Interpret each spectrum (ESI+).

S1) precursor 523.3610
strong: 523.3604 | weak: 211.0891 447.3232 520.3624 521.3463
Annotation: Ion formula probably C28H52NaO7+. This scan alone may not settle the call. tR 5.5 min.

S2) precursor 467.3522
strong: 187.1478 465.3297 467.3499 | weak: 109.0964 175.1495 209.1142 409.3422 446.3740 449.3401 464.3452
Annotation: Ion formula probably C29H48NaO3+. This ion alone may not settle the call. tR 5.6 min.

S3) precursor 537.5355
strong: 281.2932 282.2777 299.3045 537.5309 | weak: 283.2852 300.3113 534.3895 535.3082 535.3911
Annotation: [M+H]+ of C34H68N2O2; a weak lead is N-[2-(hexadecanoylamino)ethyl]hexadecanamide, CCCCCCCCCCCCCCCC(=O)NCCNC(=O)CCCCCCCCCCCCCCC or something close to it. Class: Fatty Acyls. Estimated probability 0.64. tR 6.0 min.
Chance of each structure for C34H68N2O2 [M+H]+: N-[2-(hexadecanoylamino)ethyl]hexadecanamide, CCCCCCCCCCCCCCCC(=O)NCCNC(=O)CCCCCCCCCCCCCCC (64%); other (36%)
Peak formulas, by exact mass: 537.5309 C34H69N2O2+ (precursor); 299.3045 C18H39N2O+; 282.2777 C18H36NO+; 281.2932 C18H37N2+

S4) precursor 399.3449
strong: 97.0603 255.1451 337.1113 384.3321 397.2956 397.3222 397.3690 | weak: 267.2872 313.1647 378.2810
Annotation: Ion formula probably C24H47O4+. This scan alone may not settle the call. tR 5.6 min.

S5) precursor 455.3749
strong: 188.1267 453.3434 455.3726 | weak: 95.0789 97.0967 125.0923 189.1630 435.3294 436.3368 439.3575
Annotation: No annotation. tR 5.6 min.

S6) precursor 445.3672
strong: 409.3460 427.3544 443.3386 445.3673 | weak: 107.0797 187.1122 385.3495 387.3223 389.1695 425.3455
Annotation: Ion formula probably C29H49O3+. tR 5.6 min.

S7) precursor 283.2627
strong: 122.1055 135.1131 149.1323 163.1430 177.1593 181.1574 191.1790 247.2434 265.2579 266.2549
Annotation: Ion formula probably C18H35O2+. Some main peaks are unassigned, so the spectrum may be mixed. tR 5.5 min.

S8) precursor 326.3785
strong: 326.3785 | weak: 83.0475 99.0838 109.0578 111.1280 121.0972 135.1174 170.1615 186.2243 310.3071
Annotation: Ion formula probably C22H48N+. tR 5.6 min.

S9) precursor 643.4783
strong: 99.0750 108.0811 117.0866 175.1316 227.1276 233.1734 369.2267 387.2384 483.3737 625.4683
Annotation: Ion formula C36H67O9+; adduct and structure open. This scan alone may not settle the call. Estimated probability 0.94. tR 5.8 min.
Peak formulas, by exact mass: 625.4683 C36H65O8+ (loss of H2O); 387.2384 C20H35O7+; 369.2267 C20H33O6+; 233.1734 C12H25O4+; 227.1276 C12H19O4+; 175.1316 C9H19O3+

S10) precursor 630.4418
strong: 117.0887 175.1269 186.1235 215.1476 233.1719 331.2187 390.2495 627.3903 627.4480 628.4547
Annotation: Unassigned. tR 5.5 min.

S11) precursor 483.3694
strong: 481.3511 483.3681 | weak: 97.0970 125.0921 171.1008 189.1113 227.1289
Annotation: Tentative formulas, best first: C29H47N4O2+, score 0.25. tR 5.5 min.

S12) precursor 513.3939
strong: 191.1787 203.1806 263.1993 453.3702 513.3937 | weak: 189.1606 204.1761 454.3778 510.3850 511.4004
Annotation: Ion formula C33H53O4+; adduct and structure open. Class: Prenol lipids. Estimated probability 0.96. tR 5.7 min.
Peak formulas, by exact mass: 513.3937 C33H53O4+ (precursor); 453.3702 C31H49O2+ (loss of C2H4O2); 263.1993 C17H27O2+; 191.1787 C14H23+; 189.1606 C14H21+

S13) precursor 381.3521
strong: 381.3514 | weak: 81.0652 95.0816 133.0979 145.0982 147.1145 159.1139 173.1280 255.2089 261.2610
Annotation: Ion formula probably C28H45+. This scan alone may not settle the call. Estimated probability 0.76. tR 5.8 min.
Peak formulas, by exact mass: 381.3514 C28H45+ (precursor); 255.2089 C19H27+; 159.1139 C12H15+; 147.1145 C11H15+

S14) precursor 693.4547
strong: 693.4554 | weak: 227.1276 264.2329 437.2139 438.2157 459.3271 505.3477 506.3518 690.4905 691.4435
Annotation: Ion formula C37H66NaO10+; adduct and structure open. This ion alone may not settle the call. tR 5.7 min.

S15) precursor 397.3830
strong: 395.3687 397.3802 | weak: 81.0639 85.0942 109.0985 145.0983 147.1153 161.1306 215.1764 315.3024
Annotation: Ion formula C29H49+; adduct and structure open. This scan alone may not settle the call. tR 6.0 min.

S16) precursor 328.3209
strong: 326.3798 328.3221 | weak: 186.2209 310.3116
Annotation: Ion formula probably C20H42NO2+. Some main peaks are unassigned, so the spectrum may be mixed. tR 5.6 min.

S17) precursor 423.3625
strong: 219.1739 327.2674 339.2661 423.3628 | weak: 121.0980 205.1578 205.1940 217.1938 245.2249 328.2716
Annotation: Ion C30H47O+, likely [M+H]+ of C30H46O; structure open. Estimated probability 0.85. tR 6.0 min.
Peak formulas, by exact mass: 423.3628 C30H47O+ (precursor); 339.2661 C24H35O+ (loss of C6H12); 327.2674 C23H35O+ (loss of C7H12); 245.2249 C18H29+; 219.1739 C15H23O+; 217.1938 C16H25+; 205.1940 C15H25+; 205.1578 C14H21O+

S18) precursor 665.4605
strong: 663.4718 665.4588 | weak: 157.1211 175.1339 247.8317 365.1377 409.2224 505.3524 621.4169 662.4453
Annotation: Ion formula C36H66NaO9+; adduct and structure open. This ion alone may not settle the call. tR 5.8 min.

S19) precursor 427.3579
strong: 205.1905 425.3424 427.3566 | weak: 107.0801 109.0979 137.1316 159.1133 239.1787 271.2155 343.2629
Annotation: Ion formula probably C29H47O2+. tR 5.7 min.

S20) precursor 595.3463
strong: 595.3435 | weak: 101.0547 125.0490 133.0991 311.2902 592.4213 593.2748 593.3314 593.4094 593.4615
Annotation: Ion formula probably C30H52NaO10+. This ion alone may not settle the call. tR 5.6 min.

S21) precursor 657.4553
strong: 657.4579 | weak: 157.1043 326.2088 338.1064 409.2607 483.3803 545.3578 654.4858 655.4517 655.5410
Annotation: No annotation. tR 5.5 min.

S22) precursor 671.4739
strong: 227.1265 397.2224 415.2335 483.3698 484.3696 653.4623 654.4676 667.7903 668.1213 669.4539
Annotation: Ion formula probably C37H67O10+. tR 5.7 min.
Peak formulas, by exact mass: 653.4623 C37H65O9+ (loss of H2O); 415.2335 C21H35O8+; 397.2224 C21H33O7+; 227.1265 C12H19O4+

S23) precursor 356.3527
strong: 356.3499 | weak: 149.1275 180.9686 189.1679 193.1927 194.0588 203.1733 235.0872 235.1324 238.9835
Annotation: Ion formula probably C22H46NO2+. tR 6.0 min.

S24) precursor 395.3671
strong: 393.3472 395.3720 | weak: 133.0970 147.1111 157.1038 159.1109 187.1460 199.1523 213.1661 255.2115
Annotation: No confident match or formula. tR 5.7 min.

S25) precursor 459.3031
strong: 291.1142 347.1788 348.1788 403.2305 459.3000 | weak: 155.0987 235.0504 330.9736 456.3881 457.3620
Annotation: Ion formula probably C30H39N2O2+. tR 6.0 min.

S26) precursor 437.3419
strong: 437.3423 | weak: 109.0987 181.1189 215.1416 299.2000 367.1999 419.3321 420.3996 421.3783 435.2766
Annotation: Ion formula probably C30H45O2+. tR 5.7 min.

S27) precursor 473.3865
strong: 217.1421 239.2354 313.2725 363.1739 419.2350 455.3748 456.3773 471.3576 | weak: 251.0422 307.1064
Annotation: Ion formula C27H53O6+; adduct and structure open. This scan alone may not settle the call. tR 5.6 min.

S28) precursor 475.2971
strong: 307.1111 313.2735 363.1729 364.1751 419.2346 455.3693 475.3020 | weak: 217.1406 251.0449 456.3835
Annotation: Ion formula probably C28H44O4P+. Estimated probability 0.54. tR 5.5 min.
Chance of each structure for C28H43O4P [M+H]+: CC(C)(C)CC(C)(C)c1ccc(OP(=O)(O)Oc2ccc(C(C)(C)CC(C)(C)C)cc2)cc1 (20%); other (80%)
Peak formulas, by exact mass: 419.2346 C24H36O4P+ (loss of C4H8); 363.1729 C20H28O4P+

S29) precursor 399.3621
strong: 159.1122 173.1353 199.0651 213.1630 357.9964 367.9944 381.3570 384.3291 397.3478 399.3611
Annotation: Ion formula C28H47O+; adduct and structure open. This scan alone may not settle the call. tR 5.9 min.

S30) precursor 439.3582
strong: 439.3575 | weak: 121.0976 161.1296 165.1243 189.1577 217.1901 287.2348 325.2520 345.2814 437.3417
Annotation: Ion formula probably C30H47O2+. tR 5.9 min.

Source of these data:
Species: Homo sapiens
Mass spectrometer: maXis
Clinical group: healthy
Material: skin
Study: DrugMetabolism
